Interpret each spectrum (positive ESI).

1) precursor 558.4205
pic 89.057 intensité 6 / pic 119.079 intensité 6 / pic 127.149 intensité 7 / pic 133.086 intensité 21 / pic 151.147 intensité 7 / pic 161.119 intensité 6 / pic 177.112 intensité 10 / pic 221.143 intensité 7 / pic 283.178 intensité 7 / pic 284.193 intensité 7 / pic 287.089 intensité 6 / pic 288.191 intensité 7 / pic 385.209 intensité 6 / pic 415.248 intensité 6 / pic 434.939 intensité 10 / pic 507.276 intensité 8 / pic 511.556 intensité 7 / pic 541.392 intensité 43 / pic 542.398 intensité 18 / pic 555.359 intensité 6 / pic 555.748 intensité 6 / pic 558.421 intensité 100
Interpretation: Best ion formula, uncertain: C27H60NO10+. Another ion of the same compound would help confirm this. It comes off at 5.8 min.

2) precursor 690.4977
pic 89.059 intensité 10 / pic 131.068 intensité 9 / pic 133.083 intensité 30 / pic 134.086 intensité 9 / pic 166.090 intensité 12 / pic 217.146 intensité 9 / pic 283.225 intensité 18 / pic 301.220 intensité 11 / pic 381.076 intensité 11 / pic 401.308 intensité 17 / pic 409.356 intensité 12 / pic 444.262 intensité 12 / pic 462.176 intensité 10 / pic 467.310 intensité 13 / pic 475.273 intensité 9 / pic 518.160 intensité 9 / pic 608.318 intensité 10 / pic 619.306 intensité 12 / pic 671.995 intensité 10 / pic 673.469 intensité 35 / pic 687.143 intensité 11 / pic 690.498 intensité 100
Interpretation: Mass differences fit NH3 to 673.469. Fragments with one fitting formula: 89.059 C4H9O2+. It comes off at 5.8 min.

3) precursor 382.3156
pic 89.059 intensité 11 <C4H9O2+> / pic 133.084 intensité 25 / pic 136.931 intensité 6 / pic 151.101 intensité 9 / pic 154.934 intensité 5 / pic 170.035 intensité 6 / pic 172.943 intensité 6 / pic 177.110 intensité 6 / pic 213.970 intensité 6 / pic 215.200 intensité 12 / pic 231.193 intensité 6 / pic 239.151 intensité 15 <C10H23O6+> / pic 321.262 intensité 6 <C17H37O5+ loss of C2H7NO> / pic 325.874 intensité 7 / pic 341.130 intensité 8 / pic 359.146 intensité 14 / pic 365.232 intensité 6 / pic 365.289 intensité 100 <C19H41O6+ loss of NH3> / pic 366.288 intensité 20 / pic 367.291 intensité 7 / pic 377.147 intensité 6 / pic 382.320 intensité 7 <C19H44NO6+ (precursor)>
Interpretation: Likely formula C19H40O6 ([M+NH4]+, ion C19H44NO6+). Likely class: Organooxygen compounds. This scan alone may not settle the call. Estimated probability 0.92. It comes off at 5.7 min.
Structure candidates for C19H40O6 [M+NH4]+, most likely first: CC(C)CCCCCCOCCOCCOCCOCCOCCO 9%; 3,6,9,12,15-Pentaoxatetracosan-1-ol, CCCCCCCCCOCCOCCOCCOCCOCCO 5%; CCC(C)CCCCCOCCOCCOCCOCCOCCO 5%; other 81%

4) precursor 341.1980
pic 85.100 intensité 9 <C6H13+> / pic 85.113 intensité 15 / pic 89.058 intensité 21 / pic 93.074 intensité 10 / pic 99.113 intensité 9 / pic 106.934 intensité 11 / pic 107.070 intensité 100 <C4H11O3+> / pic 108.073 intensité 12 / pic 108.907 intensité 9 / pic 113.133 intensité 10 <C8H17+> / pic 124.987 intensité 9 / pic 135.093 intensité 12 / pic 187.029 intensité 10 / pic 188.054 intensité 11 / pic 205.041 intensité 21 / pic 221.201 intensité 12 / pic 235.996 intensité 10 / pic 261.240 intensité 26 <C15H33O3+ loss of SO3> / pic 265.159 intensité 10 / pic 280.202 intensité 13 / pic 280.225 intensité 8 / pic 315.885 intensité 9
Interpretation: [M+H]+ of C15H32O6S; a weak lead is 2-(2-undecoxyethoxy)ethyl hydrogen sulfate, CCCCCCCCCCCOCCOCCOS(=O)(=O)O or something close to it. Likely class: Organic sulfuric acids and derivatives. This scan alone may not settle the call. Estimated probability 0.54. It comes off at 5.9 min.
Structure candidates for C15H32O6S [M+H]+, most likely first: 2-(2-undecoxyethoxy)ethyl hydrogen sulfate, CCCCCCCCCCCOCCOCCOS(=O)(=O)O 54%; other 46%

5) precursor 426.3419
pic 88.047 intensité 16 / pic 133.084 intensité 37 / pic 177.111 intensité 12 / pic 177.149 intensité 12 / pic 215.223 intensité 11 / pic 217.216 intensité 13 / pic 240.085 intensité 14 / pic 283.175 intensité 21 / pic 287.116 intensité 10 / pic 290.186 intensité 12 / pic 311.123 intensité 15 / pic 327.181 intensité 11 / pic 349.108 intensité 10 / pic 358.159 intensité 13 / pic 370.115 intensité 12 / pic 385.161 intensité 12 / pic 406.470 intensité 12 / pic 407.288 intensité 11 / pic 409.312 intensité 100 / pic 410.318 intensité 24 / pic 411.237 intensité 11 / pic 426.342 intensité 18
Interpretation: Best ion formula, uncertain: C21H48NO7+. The call may need more than this one scan. Some main peaks are unassigned, so the spectrum may be mixed. It comes off at 5.8 min.

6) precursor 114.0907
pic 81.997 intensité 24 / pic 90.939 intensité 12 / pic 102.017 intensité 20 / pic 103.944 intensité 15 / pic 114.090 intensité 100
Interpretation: Best ion formula, uncertain: C6H12NO+. It comes off at 6.0 min.

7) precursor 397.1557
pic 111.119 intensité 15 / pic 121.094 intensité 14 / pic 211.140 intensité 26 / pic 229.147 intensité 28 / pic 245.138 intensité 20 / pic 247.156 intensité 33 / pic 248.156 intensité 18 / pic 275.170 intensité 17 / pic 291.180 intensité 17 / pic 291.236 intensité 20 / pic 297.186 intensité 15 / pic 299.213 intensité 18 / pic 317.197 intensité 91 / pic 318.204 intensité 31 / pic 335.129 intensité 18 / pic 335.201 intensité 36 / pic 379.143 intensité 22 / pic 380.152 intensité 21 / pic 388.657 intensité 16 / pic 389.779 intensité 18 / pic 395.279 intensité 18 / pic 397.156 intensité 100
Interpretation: Mass differences fit H2O to 379.143, SO3 to 317.197. It comes off at 5.9 min.

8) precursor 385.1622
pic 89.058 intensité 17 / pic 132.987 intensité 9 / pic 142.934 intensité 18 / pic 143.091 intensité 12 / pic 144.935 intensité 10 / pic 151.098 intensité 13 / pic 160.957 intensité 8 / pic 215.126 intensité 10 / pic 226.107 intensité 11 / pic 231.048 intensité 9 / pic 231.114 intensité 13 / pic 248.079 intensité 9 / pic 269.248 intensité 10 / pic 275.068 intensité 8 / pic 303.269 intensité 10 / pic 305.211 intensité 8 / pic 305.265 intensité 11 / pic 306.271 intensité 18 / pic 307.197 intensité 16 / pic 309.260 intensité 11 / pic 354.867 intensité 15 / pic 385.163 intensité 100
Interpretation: Fragments with one fitting formula: 143.091 C5H11N4O+, 89.058 C4H9O2+. It comes off at 5.9 min.

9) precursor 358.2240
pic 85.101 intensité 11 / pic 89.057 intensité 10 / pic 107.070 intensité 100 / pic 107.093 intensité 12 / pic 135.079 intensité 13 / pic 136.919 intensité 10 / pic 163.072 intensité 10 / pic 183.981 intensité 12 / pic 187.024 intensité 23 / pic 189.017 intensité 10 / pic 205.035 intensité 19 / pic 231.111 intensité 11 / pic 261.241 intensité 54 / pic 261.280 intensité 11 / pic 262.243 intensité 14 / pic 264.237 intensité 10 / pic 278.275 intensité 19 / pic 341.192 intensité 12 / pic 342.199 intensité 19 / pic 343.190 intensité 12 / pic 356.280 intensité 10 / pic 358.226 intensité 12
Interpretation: Best ion formula, uncertain: C15H36NO6S+. This scan alone may not settle the call. It comes off at 5.9 min.

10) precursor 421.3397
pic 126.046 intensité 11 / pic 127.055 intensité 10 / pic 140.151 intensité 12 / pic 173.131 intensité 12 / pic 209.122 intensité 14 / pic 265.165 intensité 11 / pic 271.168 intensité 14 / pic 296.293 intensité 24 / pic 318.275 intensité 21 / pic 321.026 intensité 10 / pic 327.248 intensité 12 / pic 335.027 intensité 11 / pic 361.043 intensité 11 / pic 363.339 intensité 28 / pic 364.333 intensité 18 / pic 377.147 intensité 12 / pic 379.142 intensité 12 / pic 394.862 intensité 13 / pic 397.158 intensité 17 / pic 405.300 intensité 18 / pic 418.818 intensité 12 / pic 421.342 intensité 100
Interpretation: Best ion formula, uncertain: C23H46N2NaO3+. This scan alone may not settle the call. It comes off at 5.9 min.

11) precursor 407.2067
pic 87.042 intensité 1 / pic 153.106 intensité 1 / pic 162.069 intensité 1 / pic 173.155 intensité 2 / pic 209.789 intensité 2 / pic 220.023 intensité 2 / pic 241.069 intensité 2 / pic 244.274 intensité 1 / pic 253.212 intensité 2 / pic 255.981 intensité 1 / pic 294.144 intensité 2 / pic 306.268 intensité 1 / pic 309.236 intensité 1 / pic 327.250 intensité 100 <C17H36NaO4+ loss of SO3> / pic 328.255 intensité 21 / pic 329.260 intensité 5 / pic 330.209 intensité 1 / pic 330.285 intensité 1 / pic 347.257 intensité 1 / pic 388.180 intensité 1 / pic 405.232 intensité 2 / pic 407.206 intensité 14 <C17H36NaO7S+ (precursor)>
Interpretation: Likely formula C17H36O7S ([M+Na]+, ion C17H36NaO7S+). Another ion of the same compound would help confirm this. Estimated probability 0.80. It comes off at 6.0 min.

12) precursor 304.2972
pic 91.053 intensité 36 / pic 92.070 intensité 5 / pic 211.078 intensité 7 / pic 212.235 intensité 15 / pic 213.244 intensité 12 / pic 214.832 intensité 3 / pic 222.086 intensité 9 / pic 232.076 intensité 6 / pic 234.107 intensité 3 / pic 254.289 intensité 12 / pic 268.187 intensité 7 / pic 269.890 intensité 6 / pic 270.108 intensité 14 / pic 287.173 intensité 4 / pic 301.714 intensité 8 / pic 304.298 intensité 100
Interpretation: [M]+ of C21H38N; a weak lead is Benzododecinium, CCCCCCCCCCCC[N+](C)(C)Cc1ccccc1 or something close to it. It comes off at 5.8 min.

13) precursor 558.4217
pic 89.058 intensité 14 / pic 103.077 intensité 8 / pic 127.151 intensité 6 / pic 133.085 intensité 26 <C6H13O3+> / pic 135.107 intensité 10 / pic 177.109 intensité 18 / pic 221.138 intensité 9 <C10H21O5+> / pic 259.223 intensité 8 / pic 261.240 intensité 6 <C15H33O3+> / pic 275.137 intensité 6 / pic 286.910 intensité 9 / pic 359.258 intensité 6 / pic 415.252 intensité 8 <C18H39O10+> / pic 453.332 intensité 11 / pic 499.968 intensité 8 / pic 505.365 intensité 6 / pic 541.396 intensité 74 <C27H57O10+ loss of NH3> / pic 541.518 intensité 7 / pic 542.397 intensité 19 / pic 543.399 intensité 6 / pic 546.168 intensité 6 / pic 558.420 intensité 100 <C27H60NO10+ (precursor)>
Interpretation: Best ion formula, uncertain: C27H60NO10+. Another ion of the same compound would help confirm this. Estimated probability 0.52. It comes off at 5.8 min.

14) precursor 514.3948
pic 85.098 intensité 7 / pic 89.059 intensité 10 <C4H9O2+> / pic 90.061 intensité 6 / pic 127.151 intensité 5 / pic 129.055 intensité 6 <C6H9O3+> / pic 133.084 intensité 6 / pic 161.035 intensité 5 / pic 177.113 intensité 8 <C8H17O4+> / pic 215.200 intensité 15 <C13H27O2+> / pic 258.280 intensité 10 <C16H36NO+> / pic 297.159 intensité 5 / pic 311.149 intensité 7 / pic 328.202 intensité 5 / pic 336.076 intensité 6 / pic 413.829 intensité 5 / pic 496.051 intensité 5 / pic 497.369 intensité 64 <C25H53O9+ loss of NH3> / pic 498.371 intensité 22 / pic 498.429 intensité 6 / pic 499.362 intensité 11 / pic 506.036 intensité 5 / pic 514.394 intensité 100 <C25H56NO9+ (precursor)>
Interpretation: Likely formula C25H52O9 ([M+NH4]+, ion C25H56NO9+). This scan alone may not settle the call. Estimated probability 0.83. It comes off at 5.8 min.
Structure candidates for C25H52O9 [M+NH4]+, most likely first: CCCCCCCCCOCCOCCOCCOCCOCCOCCOCCOCCO 43%; other 57%

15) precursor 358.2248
pic 85.098 intensité 10 / pic 89.058 intensité 14 / pic 95.084 intensité 9 / pic 96.003 intensité 12 / pic 104.070 intensité 11 / pic 107.070 intensité 100 <C4H11O3+> / pic 107.091 intensité 11 / pic 154.936 intensité 9 / pic 155.179 intensité 10 <C11H23+> / pic 163.075 intensité 11 <C10H11O2+> / pic 172.102 intensité 9 / pic 187.025 intensité 63 / pic 261.241 intensité 77 <C15H33O3+ loss of H3NO3S> / pic 261.298 intensité 11 / pic 262.244 intensité 9 / pic 268.308 intensité 11 / pic 271.816 intensité 11 / pic 275.160 intensité 11 / pic 313.846 intensité 10 / pic 341.199 intensité 24 <C15H33O6S+ loss of NH3> / pic 342.203 intensité 10 / pic 344.078 intensité 11
Interpretation: [M+NH4]+ of C15H32O6S; a weak lead is 2-(2-undecoxyethoxy)ethyl hydrogen sulfate, CCCCCCCCCCCOCCOCCOS(=O)(=O)O or something close to it. This scan alone may not settle the call. Estimated probability 0.53. It comes off at 5.9 min.
Structure candidates for C15H32O6S [M+NH4]+, most likely first: 2-(2-undecoxyethoxy)ethyl hydrogen sulfate, CCCCCCCCCCCOCCOCCOS(=O)(=O)O 53%; other 47%

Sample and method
Source: Homo sapiens
Acquired on: maXis
Study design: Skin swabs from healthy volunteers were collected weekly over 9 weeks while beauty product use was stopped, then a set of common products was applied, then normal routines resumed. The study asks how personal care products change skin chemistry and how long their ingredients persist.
Treatment: personal products before study
Method: C18 positive ESI, maXis Q-TOF
Material: skin swab, Face
Time: week 0
Clinical group: healthy
Title: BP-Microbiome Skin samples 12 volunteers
